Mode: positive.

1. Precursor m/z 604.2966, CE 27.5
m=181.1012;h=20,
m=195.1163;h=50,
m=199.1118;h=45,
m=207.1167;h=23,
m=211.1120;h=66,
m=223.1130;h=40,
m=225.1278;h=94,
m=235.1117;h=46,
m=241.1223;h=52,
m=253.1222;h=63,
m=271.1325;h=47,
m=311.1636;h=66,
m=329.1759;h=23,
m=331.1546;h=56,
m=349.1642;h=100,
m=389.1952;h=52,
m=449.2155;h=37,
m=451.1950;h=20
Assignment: Best ion formula, uncertain: C28H46NO13+.
Peaks:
181.1012 C14H13+
195.1163 C15H15+
199.1118 C14H15O+
207.1167 C16H15+
211.1120 C15H15O+
225.1278 C16H17O+
235.1117 C17H15O+
241.1223 C16H17O2+
253.1222 C17H17O2+
271.1325 C17H19O3+
311.1636 C20H23O3+
329.1759 C20H25O4+
331.1546 C19H23O5+
349.1642 C19H25O6+

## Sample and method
Study organism: Taxus wallichiana var. chinensis
Acquired on: Q Exactive
Dataset: Reference metabolome of Taxus wallichiana var. chinensis, several tissues, redundant spectra removed
